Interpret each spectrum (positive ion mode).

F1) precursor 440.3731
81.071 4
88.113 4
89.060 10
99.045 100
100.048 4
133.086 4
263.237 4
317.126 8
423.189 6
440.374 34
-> Main product ions: 99.045 C5H7O2+, 88.113 C5H14N+. Tentative composition C26H50NO4+. Estimated probability 0.80. RT = 4.3 min

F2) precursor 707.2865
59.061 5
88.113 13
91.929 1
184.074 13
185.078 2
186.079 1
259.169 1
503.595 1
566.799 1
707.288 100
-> By mass alone: 88.113 C5H14N+, 59.061 C2H7N2+. RT = 4.3 min

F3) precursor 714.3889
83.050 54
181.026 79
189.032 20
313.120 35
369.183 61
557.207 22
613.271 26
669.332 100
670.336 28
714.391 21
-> Neutral losses: C2H7N to 669.332. RT = 4.3 min

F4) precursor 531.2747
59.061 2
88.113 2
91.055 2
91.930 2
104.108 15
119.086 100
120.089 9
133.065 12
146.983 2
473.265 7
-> By mass alone: 119.086 C9H11+, 104.108 C5H14NO+. RT = 4.3 min

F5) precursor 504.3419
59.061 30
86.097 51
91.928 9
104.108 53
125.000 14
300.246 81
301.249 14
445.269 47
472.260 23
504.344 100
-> Neutral losses: C3H9N to 445.269. A weak lead: LPC O-16:0, C24H52NO6P, [M+Na]+. Estimated probability 0.67. RT = 4.4 min

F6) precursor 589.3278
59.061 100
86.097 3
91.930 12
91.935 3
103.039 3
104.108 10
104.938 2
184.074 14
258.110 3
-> By mass alone: 104.108 C5H14NO+, 59.061 C2H7N2+. RT = 4.4 min

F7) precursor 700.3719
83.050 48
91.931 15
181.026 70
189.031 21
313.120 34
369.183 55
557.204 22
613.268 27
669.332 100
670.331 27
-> Neutral losses: CH5N to 669.332. Candidate ion formulas, none certain: C42H49F3N3O3+ (score 0.84, explains 94%). The first would be C42H48F3N3O3 as [M+H]+. Assuming C42H49F3N3O3+: assigned ions: 669.332 C41H44F3N2O3+, 181.026 C10H4F3+. RT = 4.4 min

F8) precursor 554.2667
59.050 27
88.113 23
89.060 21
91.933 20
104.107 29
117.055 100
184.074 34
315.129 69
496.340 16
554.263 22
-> By mass alone: 117.055 C5H9O3+, 104.107 C5H14NO+, 89.060 C4H9O2+, 88.113 C5H14N+, 59.050 C3H7O+. RT = 4.4 min

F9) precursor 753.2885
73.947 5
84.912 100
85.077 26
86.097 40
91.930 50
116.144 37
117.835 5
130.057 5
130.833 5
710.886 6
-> By mass alone: 116.144 C7H18N+, 86.097 C5H12N+, 85.077 C4H9N2+. RT = 4.4 min

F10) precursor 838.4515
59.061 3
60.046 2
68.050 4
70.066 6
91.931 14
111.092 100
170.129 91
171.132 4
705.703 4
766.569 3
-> By mass alone: 111.092 C6H11N2+, 70.066 C4H8N+. RT = 4.4 min

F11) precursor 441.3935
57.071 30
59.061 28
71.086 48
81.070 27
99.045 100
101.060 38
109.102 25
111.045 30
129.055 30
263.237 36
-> Peaks explained: 129.055 C6H9O3+, 111.045 C6H7O2+, 101.060 C5H9O2+, 99.045 C5H7O2+, 71.086 C5H11+, 57.071 C4H9+. Ion C27H53O4+, likely [M+H]+ of C27H52O4; structure open. Likely class: Fatty Acyls. Estimated probability 0.86. RT = 4.4 min

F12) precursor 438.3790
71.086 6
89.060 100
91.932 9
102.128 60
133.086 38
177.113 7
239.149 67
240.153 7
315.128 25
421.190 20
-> Assigned ions: 239.149 C10H23O6+, 71.086 C5H11+. Tentative composition C23H52NO6+. Estimated probability 0.76. RT = 4.4 min

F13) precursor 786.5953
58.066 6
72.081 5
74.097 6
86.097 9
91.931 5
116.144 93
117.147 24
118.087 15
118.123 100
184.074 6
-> By mass alone: 118.123 C6H16NO+, 118.087 C5H12NO2+, 116.144 C7H18N+, 86.097 C5H12N+, 74.097 C4H12N+. RT = 4.4 min

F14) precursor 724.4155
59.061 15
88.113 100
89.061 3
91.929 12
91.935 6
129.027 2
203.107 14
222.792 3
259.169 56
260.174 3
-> By mass alone: 88.113 C5H14N+, 59.061 C2H7N2+. RT = 4.4 min

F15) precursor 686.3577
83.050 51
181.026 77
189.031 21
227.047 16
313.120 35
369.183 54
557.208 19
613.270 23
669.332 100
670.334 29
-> Neutral losses: NH3 to 669.332. Fragment formulas: 669.332 C34H55O9P2+, 369.183 C19H30O5P+, 181.026 C5H10O5P+, 83.050 C5H7O+. Ion C34H58NO9P2+, likely [M+NH4]+ of C34H54O9P2; structure open. Estimated probability 0.79. RT = 4.5 min

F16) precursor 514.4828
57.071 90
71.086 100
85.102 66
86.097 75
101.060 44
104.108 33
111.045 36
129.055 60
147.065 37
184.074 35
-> Candidate ion formulas, none certain: C31H64NO4+ (score 0.89, explains 78%). Assuming C31H64NO4+: assigned ions: 85.102 C6H13+, 71.086 C5H11+, 57.071 C4H9+. RT = 4.5 min

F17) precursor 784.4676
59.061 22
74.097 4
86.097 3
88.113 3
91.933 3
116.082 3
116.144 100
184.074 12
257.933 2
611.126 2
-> By mass alone: 116.144 C7H18N+, 59.061 C2H7N2+. RT = 4.5 min

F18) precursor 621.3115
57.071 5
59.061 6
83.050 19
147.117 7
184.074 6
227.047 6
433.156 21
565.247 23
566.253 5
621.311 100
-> Fragments: 565.247 C29H43O7P2+, 433.156 C19H31O7P2+, 83.050 C5H7O+. Tentative composition C33H51O7P2+. Estimated probability 0.58. RT = 4.5 min.
Possible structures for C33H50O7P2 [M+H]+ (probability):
CC(C)(C)c1ccc(OP2OCC3(CO2)COP(=O)(Oc2ccc(C(C)(C)C)cc2C(C)(C)C)OC3)c(C(C)(C)C)c1 (0.30)
none of these (0.70)

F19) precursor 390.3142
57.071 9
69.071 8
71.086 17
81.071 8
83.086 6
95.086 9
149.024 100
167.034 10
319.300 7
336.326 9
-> By mass alone: 95.086 C7H11+, 81.071 C6H9+, 71.086 C5H11+, 69.071 C5H9+, 57.071 C4H9+. Candidate ion formulas, none certain: C21H45NO3P+ (score 0.30, explains 84%). RT = 4.5 min

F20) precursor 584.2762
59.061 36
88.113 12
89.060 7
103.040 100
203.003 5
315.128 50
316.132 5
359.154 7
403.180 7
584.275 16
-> Assigned ions: 403.180 C21H33Cl2O3+, 359.154 C19H29Cl2O2+, 315.128 C17H25Cl2O+, 103.040 C4H7O3+. Tentative composition C27H48Cl2NO8+. Estimated probability 0.65. RT = 4.5 min.
Possible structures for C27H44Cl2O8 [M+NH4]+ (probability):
CCCCCCCCCc1cc(Cl)c(OCCOCCOCCOCCOCCOCC(=O)O)c(Cl)c1 (in silico) (0.08)
CCCCCCCCCc1ccc(OCCOCCOCCOCCOCCOCC(=O)O)c(Cl)c1Cl (in silico) (0.03)
none of these (0.89)

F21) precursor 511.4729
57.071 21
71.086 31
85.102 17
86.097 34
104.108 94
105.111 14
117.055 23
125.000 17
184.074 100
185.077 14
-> By mass alone: 117.055 C5H9O3+, 104.108 C5H14NO+, 86.097 C5H12N+, 71.086 C5H11+, 57.071 C4H9+. RT = 4.5 min

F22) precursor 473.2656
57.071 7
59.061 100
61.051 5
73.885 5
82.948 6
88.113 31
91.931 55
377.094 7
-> By mass alone: 88.113 C5H14N+, 59.061 C2H7N2+, 57.071 C4H9+. RT = 4.6 min

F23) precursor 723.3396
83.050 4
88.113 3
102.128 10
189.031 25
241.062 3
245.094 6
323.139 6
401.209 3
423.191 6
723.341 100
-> Ion C35H58NaO10P2+, likely [M+Na]+ of C35H58O10P2; structure open. Another ion of the same compound would help confirm this. Estimated probability 0.70. RT = 4.6 min

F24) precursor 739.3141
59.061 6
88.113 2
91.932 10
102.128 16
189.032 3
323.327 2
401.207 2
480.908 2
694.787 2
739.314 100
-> Tentative composition C35H58KO10P2+. Another ion of the same compound would help confirm this. RT = 4.6 min

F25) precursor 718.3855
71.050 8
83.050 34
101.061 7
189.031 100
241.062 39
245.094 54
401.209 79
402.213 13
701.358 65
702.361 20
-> Neutral losses: NH3 to 701.358. Main product ions: 701.358 C35H59O10P2+, 401.209 C20H34O6P+, 189.031 C7H10O4P+. Ion C35H62NO10P2+, likely [M+NH4]+ of C35H58O10P2; structure open. Estimated probability 0.75. RT = 4.6 min.
Possible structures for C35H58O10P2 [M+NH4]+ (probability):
COP(=O)(OCC(CO)(CO)COP(=O)(OC)Oc1ccc(C(C)(C)C)cc1C(C)(C)C)Oc1ccc(C(C)(C)C)cc1C(C)(C)C (in silico) (0.13)
none of these (0.87)

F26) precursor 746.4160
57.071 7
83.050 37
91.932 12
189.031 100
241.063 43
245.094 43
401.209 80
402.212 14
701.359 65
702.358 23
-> Neutral losses: C2H7N to 701.359. By mass alone: 57.071 C4H9+. RT = 4.6 min

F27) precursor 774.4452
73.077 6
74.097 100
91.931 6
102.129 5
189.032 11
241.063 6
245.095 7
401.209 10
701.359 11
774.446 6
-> By mass alone: 102.129 C6H16N+, 74.097 C4H12N+, 73.077 C3H9N2+. RT = 4.6 min

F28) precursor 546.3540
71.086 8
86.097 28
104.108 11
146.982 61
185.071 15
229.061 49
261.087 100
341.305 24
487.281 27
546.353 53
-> Neutral losses: C3H9N to 487.281. Assigned ions: 261.087 C9H19NaO5P+, 146.982 C2H5NaO4P+. Probably LPC 18:0, C26H54NO7P, as [M+Na]+. Estimated probability 0.73. RT = 4.6 min

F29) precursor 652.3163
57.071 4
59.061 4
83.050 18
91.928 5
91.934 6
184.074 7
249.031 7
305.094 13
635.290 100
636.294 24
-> Neutral losses: NH3 to 635.290. Candidate ion formulas, none certain: C42H42N3O4+ (score 0.16, explains 83%). RT = 4.6 min

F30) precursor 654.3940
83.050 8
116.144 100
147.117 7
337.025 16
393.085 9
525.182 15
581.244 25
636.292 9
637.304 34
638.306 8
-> By mass alone: 147.117 C11H15+, 116.144 C7H18N+. RT = 4.6 min

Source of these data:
Sample origin: Homo sapiens
MS platform: Q-Exactive
Preparation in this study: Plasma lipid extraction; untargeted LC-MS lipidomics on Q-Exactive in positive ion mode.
Clinical group: normal control
Material: plasma
Method: positive mode LC-MS, Q-Exactive
Study: Systematic analyses of early-stage lung cancer by scRNA-seq and lipidomic reveals aberrant lipid metabolism as detection biomarkers
